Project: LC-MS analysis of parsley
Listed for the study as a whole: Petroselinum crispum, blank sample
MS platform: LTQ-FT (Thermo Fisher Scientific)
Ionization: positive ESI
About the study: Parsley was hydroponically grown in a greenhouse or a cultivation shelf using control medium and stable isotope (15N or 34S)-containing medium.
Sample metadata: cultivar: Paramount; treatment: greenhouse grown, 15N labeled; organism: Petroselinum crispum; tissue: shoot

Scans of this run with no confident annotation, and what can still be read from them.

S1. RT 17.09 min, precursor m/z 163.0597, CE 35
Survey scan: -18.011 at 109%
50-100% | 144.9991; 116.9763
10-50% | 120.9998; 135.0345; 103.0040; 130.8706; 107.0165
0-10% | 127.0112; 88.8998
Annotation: Best ion formula, uncertain: C6H11O5+. Another ion of the same compound would help confirm this. Much of the strong signal is not assigned to this ion.

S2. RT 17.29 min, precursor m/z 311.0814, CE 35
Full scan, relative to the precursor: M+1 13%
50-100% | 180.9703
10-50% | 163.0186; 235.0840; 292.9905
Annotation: Best ion formula, uncertain: C12H15N4O4S+. This scan alone may not settle the call. Confidence 0.77.

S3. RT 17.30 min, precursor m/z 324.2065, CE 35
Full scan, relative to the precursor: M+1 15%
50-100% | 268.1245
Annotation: The ion is C20H26N3O+. This scan alone may not settle the call. Much of the strong signal is not assigned to this ion.

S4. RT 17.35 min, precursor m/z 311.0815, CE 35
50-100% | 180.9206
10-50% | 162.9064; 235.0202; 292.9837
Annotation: Best ion formula, uncertain: C12H15N4O4S+. This scan alone may not settle the call. Much of the strong signal is not assigned to this ion.

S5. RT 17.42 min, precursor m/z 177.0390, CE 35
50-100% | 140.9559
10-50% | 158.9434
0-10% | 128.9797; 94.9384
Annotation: Best ion formula, uncertain: C6H9O6+. Much of the strong signal is not assigned to this ion.

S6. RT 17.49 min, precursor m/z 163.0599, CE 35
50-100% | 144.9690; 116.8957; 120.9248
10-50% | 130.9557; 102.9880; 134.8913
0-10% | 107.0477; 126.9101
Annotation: Best ion formula, uncertain: C6H11O5+. Much of the strong signal is not assigned to this ion. The spectrum may be mixed.

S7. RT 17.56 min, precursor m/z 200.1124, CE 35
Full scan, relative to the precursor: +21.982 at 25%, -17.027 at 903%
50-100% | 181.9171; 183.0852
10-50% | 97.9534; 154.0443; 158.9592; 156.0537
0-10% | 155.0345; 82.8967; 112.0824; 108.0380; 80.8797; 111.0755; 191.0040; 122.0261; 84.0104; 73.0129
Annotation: Losses from the precursor: NH3 to 183.0852. Formula: undetermined. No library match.

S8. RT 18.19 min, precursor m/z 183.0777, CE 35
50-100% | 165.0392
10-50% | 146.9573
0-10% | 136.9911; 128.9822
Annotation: Best ion formula, uncertain: C6H16O4P+. Much of the strong signal is not assigned to this ion. The spectrum may be mixed.

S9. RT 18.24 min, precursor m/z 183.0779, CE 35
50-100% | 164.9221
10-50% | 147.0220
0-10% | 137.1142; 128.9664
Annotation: Best ion formula, uncertain: C6H16O4P+. Much of the strong signal is not assigned to this ion. The spectrum may be mixed.

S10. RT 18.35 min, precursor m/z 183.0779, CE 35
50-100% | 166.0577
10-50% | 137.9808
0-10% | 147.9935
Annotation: Best ion formula, uncertain: C6H16O4P+. Much of the strong signal is not assigned to this ion. The spectrum may be mixed.

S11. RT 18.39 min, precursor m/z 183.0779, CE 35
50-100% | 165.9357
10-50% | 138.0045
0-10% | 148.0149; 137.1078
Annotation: Best ion formula, uncertain: C6H16O4P+. Much of the strong signal is not assigned to this ion. The spectrum may be mixed.

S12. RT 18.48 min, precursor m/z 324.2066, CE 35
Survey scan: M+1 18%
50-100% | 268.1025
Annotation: Best ion formula, uncertain: C20H26N3O+. This scan alone may not settle the call. Much of the strong signal is not assigned to this ion.

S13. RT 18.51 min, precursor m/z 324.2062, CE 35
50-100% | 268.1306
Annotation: Best ion formula, uncertain: C20H26N3O+. This scan alone may not settle the call. Much of the strong signal is not assigned to this ion.

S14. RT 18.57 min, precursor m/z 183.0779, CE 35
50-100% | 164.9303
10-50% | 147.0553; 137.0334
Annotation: Best ion formula, uncertain: C6H16O4P+. Much of the strong signal is not assigned to this ion. The spectrum may be mixed.

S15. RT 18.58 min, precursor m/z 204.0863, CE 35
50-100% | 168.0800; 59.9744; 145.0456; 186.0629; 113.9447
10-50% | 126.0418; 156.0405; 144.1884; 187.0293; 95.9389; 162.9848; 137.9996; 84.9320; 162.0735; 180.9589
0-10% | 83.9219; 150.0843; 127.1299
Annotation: Best ion formula, uncertain: C8H14NO5+. Another ion of the same compound would help confirm this. Much of the strong signal is not assigned to this ion.

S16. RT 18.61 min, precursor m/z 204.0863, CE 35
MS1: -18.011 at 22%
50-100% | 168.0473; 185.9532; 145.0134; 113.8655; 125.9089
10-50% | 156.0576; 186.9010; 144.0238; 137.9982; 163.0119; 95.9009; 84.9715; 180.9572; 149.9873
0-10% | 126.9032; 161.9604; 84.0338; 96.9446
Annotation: Best ion formula, uncertain: C8H14NO5+. Another ion of the same compound would help confirm this. Much of the strong signal is not assigned to this ion.

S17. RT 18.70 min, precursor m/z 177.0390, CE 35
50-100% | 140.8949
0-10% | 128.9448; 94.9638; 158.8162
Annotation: Best ion formula, uncertain: C6H9O6+. Another ion of the same compound would help confirm this. Much of the strong signal is not assigned to this ion. The spectrum may be mixed.

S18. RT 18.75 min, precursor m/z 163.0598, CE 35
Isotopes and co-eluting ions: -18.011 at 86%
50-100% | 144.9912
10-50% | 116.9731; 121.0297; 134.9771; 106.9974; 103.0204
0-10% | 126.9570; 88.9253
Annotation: The ion is C6H11O5+. This scan alone may not settle the call. Much of the strong signal is not assigned to this ion.

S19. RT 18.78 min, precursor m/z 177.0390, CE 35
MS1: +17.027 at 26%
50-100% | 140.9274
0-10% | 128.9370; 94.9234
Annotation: Best ion formula, uncertain: C6H9O6+. Another ion of the same compound would help confirm this. Much of the strong signal is not assigned to this ion.

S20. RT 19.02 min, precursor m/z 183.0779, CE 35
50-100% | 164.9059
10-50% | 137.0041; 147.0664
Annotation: Best ion formula, uncertain: C6H16O4P+. Much of the strong signal is not assigned to this ion. The spectrum may be mixed.

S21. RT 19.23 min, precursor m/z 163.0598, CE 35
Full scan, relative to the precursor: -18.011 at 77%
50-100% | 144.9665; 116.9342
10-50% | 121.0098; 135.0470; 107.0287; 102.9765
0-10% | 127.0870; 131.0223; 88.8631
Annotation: Best ion formula, uncertain: C6H11O5+. This scan alone may not settle the call. Much of the strong signal is not assigned to this ion.

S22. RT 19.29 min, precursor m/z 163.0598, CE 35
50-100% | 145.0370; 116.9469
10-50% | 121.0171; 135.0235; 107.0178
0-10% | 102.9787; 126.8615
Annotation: Best ion formula, uncertain: C6H11O5+. This scan alone may not settle the call. Much of the strong signal is not assigned to this ion. The spectrum may be mixed.

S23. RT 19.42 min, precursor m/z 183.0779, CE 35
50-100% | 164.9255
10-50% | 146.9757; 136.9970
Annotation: Best ion formula, uncertain: C6H16O4P+. Much of the strong signal is not assigned to this ion. The spectrum may be mixed.

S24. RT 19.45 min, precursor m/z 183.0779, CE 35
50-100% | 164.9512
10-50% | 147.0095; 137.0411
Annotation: Best ion formula, uncertain: C6H16O4P+. This scan alone may not settle the call. Much of the strong signal is not assigned to this ion. The spectrum may be mixed.

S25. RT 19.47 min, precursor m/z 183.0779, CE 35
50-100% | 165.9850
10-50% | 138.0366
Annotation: Best ion formula, uncertain: C6H16O4P+. Much of the strong signal is not assigned to this ion. The spectrum may be mixed.
